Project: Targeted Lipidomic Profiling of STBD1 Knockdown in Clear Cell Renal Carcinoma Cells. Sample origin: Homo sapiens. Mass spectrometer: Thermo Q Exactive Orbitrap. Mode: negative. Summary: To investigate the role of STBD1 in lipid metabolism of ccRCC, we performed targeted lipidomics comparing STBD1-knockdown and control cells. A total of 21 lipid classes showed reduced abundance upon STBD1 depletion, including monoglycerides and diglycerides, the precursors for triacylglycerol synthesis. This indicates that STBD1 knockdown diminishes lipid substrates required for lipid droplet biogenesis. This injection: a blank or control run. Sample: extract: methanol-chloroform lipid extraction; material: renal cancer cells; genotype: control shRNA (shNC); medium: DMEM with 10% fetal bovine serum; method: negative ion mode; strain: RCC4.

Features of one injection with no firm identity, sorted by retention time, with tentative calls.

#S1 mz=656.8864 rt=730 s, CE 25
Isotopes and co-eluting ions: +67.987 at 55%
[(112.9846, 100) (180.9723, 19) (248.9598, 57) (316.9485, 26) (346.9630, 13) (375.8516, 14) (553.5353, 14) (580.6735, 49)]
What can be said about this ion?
Likely inorganic or metal-containing ion. Estimated probability 0.80.

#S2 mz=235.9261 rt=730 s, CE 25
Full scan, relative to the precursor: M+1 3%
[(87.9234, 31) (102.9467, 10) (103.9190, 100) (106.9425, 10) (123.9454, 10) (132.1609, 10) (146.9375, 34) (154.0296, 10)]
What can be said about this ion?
Likely inorganic or metal-containing ion. Estimated probability 0.80.

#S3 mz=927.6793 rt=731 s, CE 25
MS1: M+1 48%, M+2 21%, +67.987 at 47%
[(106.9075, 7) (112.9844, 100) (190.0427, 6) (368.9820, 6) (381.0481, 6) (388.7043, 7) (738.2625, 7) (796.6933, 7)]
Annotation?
Ion formula probably C49H97N2NaO10P-. This ion alone may not settle the call.

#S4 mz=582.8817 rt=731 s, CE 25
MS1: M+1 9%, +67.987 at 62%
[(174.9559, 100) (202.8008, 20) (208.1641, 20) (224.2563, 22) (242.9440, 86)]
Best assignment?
Likely inorganic or metal-containing ion. Estimated probability 0.65.

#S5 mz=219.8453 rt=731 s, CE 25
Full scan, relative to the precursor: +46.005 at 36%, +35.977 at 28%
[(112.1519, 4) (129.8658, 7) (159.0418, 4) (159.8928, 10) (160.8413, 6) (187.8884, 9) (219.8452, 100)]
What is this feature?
Likely inorganic or metal-containing ion. Estimated probability 0.80.

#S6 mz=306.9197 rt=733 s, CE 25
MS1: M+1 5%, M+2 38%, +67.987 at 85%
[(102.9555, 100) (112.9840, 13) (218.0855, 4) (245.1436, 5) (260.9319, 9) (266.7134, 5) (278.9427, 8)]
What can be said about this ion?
Reads as salt cluster ion (C4O4ClF6Na2-). Estimated probability 0.94.

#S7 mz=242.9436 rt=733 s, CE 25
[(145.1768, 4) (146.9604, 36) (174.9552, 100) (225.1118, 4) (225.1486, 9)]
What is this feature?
Likely inorganic or metal-containing ion. Estimated probability 0.80. The spectrum may be mixed.

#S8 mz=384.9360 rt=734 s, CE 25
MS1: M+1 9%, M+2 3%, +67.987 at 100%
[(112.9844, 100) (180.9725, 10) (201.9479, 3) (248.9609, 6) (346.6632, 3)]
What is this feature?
Reads as salt cluster ion (C6O6F9Na2-). Estimated probability 0.96.
